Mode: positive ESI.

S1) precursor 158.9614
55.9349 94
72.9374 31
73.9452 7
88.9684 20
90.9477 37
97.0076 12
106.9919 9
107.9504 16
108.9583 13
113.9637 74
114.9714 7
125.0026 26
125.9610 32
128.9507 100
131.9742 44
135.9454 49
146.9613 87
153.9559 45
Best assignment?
Likely inorganic or metal-containing ion. Confidence 0.80. tR 156 s.

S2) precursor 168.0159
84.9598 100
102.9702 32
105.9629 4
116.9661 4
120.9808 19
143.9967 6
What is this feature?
Likely inorganic or metal-containing ion. Confidence 0.80. tR 141 s.

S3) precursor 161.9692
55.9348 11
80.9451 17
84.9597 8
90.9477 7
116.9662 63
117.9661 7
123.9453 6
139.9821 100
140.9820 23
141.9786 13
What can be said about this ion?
Likely inorganic or metal-containing ion. Confidence 0.80. tR 142 s.

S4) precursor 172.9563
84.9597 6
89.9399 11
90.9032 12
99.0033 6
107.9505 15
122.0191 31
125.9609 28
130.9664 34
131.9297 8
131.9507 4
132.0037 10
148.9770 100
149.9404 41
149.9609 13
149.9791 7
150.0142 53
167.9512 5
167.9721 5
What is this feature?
Likely inorganic or metal-containing ion. Confidence 0.80. tR 138 s.

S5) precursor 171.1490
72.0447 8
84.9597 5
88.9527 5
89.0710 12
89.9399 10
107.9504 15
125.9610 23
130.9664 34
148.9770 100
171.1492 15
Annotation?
Ion formula probably C9H19N2O+. Some main peaks are unassigned, so the spectrum may be mixed. tR 146 s.

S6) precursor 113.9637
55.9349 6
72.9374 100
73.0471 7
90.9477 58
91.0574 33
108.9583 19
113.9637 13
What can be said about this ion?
Reads as iron adduct ion (FeC2H4NO+). Confidence 0.97. tR 156 s.

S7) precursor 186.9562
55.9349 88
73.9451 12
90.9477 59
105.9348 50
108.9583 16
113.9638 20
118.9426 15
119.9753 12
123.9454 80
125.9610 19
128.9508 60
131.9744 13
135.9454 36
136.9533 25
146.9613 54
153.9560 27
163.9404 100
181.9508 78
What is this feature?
Likely inorganic or metal-containing ion. Confidence 0.80. tR 157 s.

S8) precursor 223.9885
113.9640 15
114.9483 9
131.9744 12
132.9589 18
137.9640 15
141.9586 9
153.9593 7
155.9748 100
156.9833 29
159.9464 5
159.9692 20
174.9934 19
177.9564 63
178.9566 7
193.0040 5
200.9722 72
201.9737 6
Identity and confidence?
Likely inorganic or metal-containing ion. Confidence 0.80. tR 157 s.

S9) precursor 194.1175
58.0656 18 C3H8N+
107.0492 2 C7H7O+ loss of C4H9NO
109.9586 4
135.0440 57 C8H7O2+ loss of C3H9N
170.9729 2
194.1176 100 C11H16NO2+ (precursor)
Which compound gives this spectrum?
Likely formula C11H16NO2 ([M]+, ion C11H16NO2+). Confidence 0.87. tR 157 s.
Structure candidates for C11H16NO2 [M]+, most likely first: (4-carboxyphenyl)methyl-trimethylazanium, C[N+](C)(C)Cc1ccc(C(=O)O)cc1: 0.55; (3-carboxyphenyl)methyl-trimethylazanium, C[N+](C)(C)Cc1cccc(C(=O)O)c1: 0.06; not listed: 0.39

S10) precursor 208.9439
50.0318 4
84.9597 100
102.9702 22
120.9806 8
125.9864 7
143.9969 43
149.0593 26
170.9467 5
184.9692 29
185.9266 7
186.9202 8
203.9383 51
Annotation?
Likely inorganic or metal-containing ion. Confidence 0.80. tR 133 s.

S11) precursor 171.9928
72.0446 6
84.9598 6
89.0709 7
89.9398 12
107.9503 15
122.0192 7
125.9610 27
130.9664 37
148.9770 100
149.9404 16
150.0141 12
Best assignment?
Likely inorganic or metal-containing ion. Confidence 0.80. tR 131 s.

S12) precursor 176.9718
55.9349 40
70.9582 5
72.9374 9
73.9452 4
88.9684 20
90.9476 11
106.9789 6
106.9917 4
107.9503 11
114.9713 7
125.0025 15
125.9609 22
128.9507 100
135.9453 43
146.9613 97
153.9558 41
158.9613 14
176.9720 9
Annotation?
Likely inorganic or metal-containing ion. Confidence 0.80. tR 138 s.

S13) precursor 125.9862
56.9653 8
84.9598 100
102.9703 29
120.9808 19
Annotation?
Reads as calcium adduct ion (CaC3H4NO2+). Confidence 0.65. tR 156 s.

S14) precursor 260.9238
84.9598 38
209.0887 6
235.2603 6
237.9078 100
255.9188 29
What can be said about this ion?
Likely inorganic or metal-containing ion. Confidence 0.80. tR 133 s.

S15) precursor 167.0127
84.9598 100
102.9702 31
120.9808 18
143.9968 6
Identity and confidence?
Likely inorganic or metal-containing ion. Confidence 0.80. tR 140 s.

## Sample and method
Acquired on: Q Exactive
Run type: blank
Method: Kinetex 1.7 um C18
Data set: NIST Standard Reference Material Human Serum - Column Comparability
